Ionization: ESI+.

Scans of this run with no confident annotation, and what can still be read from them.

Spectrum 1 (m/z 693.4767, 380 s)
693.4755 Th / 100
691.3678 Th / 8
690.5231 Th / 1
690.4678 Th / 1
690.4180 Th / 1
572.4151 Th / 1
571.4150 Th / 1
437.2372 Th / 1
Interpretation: The ion is C34H70NaO12+. This ion alone may not settle the call.

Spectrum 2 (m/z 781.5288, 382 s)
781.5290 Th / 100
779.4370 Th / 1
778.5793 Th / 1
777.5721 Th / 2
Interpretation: Tentative composition C38H78NaO14+. This ion alone may not settle the call.

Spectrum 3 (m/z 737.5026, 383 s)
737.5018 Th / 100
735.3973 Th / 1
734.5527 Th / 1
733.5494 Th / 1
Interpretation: Tentative composition C36H74NaO13+. A better scan would help confirm this.

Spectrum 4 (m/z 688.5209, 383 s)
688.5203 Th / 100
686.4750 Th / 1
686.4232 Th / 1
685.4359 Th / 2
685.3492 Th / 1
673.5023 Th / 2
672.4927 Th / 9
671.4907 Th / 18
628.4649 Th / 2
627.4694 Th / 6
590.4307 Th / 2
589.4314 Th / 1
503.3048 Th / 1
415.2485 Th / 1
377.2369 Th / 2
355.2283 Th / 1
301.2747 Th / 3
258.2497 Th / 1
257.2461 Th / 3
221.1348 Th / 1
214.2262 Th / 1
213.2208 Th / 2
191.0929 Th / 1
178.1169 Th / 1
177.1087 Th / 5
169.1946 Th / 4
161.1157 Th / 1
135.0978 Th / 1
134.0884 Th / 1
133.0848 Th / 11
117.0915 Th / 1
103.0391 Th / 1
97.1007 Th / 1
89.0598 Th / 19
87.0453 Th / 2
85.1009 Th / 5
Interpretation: C34H74NO12+; most likely C34H70O12 as [M+NH4]+. No structure assigned. Likely class: Organooxygen compounds. (p = 0.85).
Chance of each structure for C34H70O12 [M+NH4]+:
  CCCCCCCCCCCCOCCOCCOCCOCCOCCOCCOCCOCCOCCOCCOCCO: 0.48
  other: 0.52

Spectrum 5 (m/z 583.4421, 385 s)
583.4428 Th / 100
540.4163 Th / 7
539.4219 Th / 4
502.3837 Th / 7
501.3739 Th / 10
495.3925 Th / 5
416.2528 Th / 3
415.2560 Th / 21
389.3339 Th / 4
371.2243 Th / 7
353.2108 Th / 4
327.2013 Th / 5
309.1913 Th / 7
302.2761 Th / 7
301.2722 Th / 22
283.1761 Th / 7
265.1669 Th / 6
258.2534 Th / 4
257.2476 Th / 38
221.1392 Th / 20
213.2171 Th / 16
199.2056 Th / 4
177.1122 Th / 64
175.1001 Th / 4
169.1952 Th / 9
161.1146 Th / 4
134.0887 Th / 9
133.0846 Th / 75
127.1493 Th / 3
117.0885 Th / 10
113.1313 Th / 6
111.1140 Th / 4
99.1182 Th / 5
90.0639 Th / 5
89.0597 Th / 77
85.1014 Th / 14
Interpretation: [M+H]+ of C30H62O10; a weak lead is Polidocanol, CCCCCCCCCCCCOCCOCCOCCOCCOCCOCCOCCOCCOCCO or something close to it. A better scan would help confirm this. (p = 0.54).
Chance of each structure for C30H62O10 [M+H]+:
  Polidocanol, CCCCCCCCCCCCOCCOCCOCCOCCOCCOCCOCCOCCOCCO: 0.54
  CCCCCCCCCCCCC(O)COCCOCCOCCOCCOCCOCCOCCOCCO: 0.04
  other: 0.42

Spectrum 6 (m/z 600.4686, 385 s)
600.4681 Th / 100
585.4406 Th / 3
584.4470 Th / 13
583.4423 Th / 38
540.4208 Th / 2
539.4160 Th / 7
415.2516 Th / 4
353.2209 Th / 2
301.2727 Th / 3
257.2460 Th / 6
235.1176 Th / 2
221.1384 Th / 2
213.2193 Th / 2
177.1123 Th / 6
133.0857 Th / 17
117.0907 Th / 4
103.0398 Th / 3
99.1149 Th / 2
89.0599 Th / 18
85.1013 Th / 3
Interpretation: [M+NH4]+ of C30H62O10; a weak lead is Polidocanol, CCCCCCCCCCCCOCCOCCOCCOCCOCCOCCOCCOCCOCCO or something close to it. Likely class: Organooxygen compounds. (p = 0.55).
Chance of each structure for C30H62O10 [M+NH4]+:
  Polidocanol, CCCCCCCCCCCCOCCOCCOCCOCCOCCOCCOCCOCCOCCO: 0.55
  other: 0.45

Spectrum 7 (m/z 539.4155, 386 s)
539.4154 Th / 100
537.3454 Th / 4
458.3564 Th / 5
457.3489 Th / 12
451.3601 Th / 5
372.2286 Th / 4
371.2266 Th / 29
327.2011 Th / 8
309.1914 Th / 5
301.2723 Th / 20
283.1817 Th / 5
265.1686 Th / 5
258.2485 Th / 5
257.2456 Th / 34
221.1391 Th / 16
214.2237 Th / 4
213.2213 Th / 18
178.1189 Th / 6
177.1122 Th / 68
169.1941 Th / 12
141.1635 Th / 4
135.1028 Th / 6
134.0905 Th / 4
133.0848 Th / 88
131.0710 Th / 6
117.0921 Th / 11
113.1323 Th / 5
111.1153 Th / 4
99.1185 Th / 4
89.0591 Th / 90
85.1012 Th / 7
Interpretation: [M+H]+ of C28H58O9; a weak lead is Octaethylene glycol monododecyl ether, CCCCCCCCCCCCOCCOCCOCCOCCOCCOCCOCCOCCO or something close to it. Likely class: Organooxygen compounds. (p = 0.51).
Chance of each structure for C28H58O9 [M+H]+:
  Octaethylene glycol monododecyl ether, CCCCCCCCCCCCOCCOCCOCCOCCOCCOCCOCCOCCO: 0.51
  other: 0.49

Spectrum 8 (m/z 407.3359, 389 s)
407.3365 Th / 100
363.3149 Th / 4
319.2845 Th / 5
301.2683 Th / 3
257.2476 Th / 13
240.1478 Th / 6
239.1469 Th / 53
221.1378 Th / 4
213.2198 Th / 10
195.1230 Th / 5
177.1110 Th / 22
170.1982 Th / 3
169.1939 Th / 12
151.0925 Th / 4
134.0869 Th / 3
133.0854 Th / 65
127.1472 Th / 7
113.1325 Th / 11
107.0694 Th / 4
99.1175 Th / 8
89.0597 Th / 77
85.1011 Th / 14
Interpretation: [M+H]+ of C22H46O6; a weak lead is Laureth-5, CCCCCCCCCCCCOCCOCCOCCOCCOCCO or something close to it. Likely class: Organooxygen compounds. (p = 0.67).
Chance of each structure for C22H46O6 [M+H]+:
  Laureth-5, CCCCCCCCCCCCOCCOCCOCCOCCOCCO: 0.67
  CCCCCCCCCC(C)COCCOCCOCCOCCOCCO: 0.04
  CCCCCCCC(C)CCCOCCOCCOCCOCCOCCO: 0.03
  CCCCCCCCC(C)CCOCCOCCOCCOCCOCCO: 0.03
  CCCCCCC(C)CCCCOCCOCCOCCOCCOCCO: 0.03
  other: 0.20

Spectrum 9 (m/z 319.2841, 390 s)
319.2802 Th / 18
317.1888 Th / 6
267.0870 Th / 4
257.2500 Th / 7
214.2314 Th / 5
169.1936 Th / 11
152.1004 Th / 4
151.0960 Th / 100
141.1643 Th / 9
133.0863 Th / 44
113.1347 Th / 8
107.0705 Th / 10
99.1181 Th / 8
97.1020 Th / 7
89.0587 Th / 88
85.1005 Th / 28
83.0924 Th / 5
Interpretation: C18H39O4+; most likely C18H38O4 as [M+H]+. No structure assigned. A better scan would help confirm this. (p = 0.78)

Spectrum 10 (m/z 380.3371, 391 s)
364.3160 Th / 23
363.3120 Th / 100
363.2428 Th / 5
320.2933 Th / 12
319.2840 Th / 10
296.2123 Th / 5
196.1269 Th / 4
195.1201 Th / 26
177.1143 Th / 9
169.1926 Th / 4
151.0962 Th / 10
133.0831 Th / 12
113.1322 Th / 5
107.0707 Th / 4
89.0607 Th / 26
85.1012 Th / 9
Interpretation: Tentative composition C20H46NO5+. This ion alone may not settle the call.

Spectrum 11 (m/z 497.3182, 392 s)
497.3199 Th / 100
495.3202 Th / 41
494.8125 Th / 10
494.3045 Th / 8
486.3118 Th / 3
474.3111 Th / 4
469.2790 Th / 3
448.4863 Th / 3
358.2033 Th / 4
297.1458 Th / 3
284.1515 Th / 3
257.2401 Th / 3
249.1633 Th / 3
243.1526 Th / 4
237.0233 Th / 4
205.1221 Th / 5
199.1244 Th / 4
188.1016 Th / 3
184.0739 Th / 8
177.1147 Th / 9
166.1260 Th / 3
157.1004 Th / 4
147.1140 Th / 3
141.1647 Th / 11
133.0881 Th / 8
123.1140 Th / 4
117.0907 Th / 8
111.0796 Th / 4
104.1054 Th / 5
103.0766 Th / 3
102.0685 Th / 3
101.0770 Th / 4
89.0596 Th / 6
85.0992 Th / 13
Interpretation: By mass alone: 157.1004 C12H13+, 117.0907 C6H13O2+, 89.0596 C4H9O2+.

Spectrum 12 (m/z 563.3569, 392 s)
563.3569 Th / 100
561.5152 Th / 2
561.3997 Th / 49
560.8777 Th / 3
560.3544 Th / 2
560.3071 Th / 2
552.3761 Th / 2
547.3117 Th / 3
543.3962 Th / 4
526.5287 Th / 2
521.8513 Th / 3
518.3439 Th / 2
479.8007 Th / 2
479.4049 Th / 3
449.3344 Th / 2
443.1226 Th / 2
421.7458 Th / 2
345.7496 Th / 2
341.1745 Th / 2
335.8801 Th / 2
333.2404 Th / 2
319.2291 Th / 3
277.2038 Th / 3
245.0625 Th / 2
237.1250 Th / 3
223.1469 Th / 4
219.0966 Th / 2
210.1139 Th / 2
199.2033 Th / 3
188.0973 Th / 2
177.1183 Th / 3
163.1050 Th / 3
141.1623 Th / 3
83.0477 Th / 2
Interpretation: Tentative composition C30H52NaO8+. This ion alone may not settle the call.

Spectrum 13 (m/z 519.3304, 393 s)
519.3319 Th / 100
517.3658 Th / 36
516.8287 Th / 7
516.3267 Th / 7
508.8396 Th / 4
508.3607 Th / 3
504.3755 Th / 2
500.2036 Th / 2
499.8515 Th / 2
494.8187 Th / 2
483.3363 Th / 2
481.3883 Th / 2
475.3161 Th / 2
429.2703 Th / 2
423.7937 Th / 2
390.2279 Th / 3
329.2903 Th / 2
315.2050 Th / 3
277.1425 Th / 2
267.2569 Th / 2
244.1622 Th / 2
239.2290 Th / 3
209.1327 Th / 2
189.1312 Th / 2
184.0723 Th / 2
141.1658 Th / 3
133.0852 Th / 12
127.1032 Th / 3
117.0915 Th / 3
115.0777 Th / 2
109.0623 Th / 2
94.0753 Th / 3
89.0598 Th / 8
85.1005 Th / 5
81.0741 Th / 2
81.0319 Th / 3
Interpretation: By mass alone: 89.0598 C4H9O2+, 85.1005 C6H13+. Commonly read as 89.0598 (polyethylene glycol unit), though other structures fit.

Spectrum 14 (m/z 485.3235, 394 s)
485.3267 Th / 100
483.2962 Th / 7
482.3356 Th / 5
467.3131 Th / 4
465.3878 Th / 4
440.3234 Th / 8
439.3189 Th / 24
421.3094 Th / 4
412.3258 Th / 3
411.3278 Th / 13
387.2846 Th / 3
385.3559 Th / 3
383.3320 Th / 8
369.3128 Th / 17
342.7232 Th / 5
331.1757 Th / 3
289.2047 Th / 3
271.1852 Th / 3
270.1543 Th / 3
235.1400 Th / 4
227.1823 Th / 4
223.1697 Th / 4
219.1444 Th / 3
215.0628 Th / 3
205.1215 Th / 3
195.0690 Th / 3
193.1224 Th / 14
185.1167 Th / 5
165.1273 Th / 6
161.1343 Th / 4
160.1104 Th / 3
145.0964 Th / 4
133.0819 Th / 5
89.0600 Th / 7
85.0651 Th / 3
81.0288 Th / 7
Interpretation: The ion is C30H45O5+. A better scan would help confirm this.

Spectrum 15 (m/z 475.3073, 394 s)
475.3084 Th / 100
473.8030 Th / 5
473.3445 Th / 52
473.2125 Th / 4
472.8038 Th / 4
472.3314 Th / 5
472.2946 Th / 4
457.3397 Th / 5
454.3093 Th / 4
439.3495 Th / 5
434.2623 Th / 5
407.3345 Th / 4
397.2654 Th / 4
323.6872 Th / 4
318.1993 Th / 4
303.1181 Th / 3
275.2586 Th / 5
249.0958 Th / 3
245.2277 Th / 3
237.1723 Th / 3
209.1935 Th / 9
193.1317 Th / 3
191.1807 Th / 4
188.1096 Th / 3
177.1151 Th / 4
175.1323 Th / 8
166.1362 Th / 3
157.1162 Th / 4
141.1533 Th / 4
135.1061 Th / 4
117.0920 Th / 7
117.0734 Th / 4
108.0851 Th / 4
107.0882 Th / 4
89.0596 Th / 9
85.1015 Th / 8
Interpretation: By mass alone: 89.0596 C4H9O2+, 85.1015 C6H13+. Commonly read as 89.0596 (polyethylene glycol unit), though other structures fit.
